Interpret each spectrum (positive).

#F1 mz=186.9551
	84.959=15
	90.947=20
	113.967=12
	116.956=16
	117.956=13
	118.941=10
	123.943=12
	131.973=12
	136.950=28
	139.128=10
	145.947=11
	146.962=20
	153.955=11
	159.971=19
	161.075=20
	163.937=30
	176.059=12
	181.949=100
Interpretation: Likely inorganic or metal-containing ion. A better scan would help confirm this. It comes off at 12.8 min.

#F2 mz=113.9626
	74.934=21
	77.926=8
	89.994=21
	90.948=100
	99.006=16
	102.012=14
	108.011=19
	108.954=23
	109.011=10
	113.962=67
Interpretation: Probably not a sample metabolite as such: iron adduct ion, FeC2H4NO+. A better scan would help confirm this. It comes off at 12.3 min.

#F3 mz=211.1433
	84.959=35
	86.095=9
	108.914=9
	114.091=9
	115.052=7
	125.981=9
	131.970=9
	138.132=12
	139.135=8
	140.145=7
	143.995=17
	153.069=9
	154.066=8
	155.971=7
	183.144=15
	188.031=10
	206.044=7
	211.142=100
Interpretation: Composition C11H19N2O2+; not identified further. A better scan would help confirm this. It comes off at 12.6 min.

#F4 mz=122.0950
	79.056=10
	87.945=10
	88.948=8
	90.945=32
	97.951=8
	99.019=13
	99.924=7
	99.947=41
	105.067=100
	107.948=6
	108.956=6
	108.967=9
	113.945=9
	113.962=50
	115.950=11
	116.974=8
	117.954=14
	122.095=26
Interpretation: Neutral losses: NH3 to 105.067. It comes off at 12.7 min.

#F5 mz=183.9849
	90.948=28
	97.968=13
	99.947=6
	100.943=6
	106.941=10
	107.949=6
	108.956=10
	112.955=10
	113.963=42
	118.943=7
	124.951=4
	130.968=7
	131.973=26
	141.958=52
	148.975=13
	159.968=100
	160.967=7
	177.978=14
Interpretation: Likely inorganic or metal-containing ion. It comes off at 12.7 min.

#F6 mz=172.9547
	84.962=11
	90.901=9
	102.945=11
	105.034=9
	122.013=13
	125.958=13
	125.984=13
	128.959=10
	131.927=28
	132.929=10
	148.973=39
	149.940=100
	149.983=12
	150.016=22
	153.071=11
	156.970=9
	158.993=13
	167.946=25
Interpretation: Likely inorganic or metal-containing ion. A better scan would help confirm this. It comes off at 12.9 min.

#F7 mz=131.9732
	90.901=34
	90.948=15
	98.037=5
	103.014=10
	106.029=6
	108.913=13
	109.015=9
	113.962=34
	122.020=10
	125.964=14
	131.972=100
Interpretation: Probably not a sample metabolite as such: iron adduct ion, FeC2H6NO2+. A better scan would help confirm this. It comes off at 12.6 min.

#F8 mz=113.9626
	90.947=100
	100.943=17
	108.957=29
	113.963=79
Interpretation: Likely inorganic or metal-containing ion. A better scan would help confirm this. It comes off at 12.7 min.

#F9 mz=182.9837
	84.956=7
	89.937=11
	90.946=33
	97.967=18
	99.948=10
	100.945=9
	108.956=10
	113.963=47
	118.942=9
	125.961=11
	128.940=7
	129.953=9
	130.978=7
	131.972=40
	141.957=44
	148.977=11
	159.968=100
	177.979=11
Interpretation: Likely inorganic or metal-containing ion. A better scan would help confirm this. It comes off at 12.6 min.

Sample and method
Study organism: Escherichia coli
Instrument: maXis 4G
Preparation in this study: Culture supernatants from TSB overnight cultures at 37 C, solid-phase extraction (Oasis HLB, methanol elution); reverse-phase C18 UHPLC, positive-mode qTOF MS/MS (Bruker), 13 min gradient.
Extract: solid-phase extraction, methanol eluate
Medium: tryptic soy broth
Material: culture supernatant
Dataset: AMG Bloom Attack
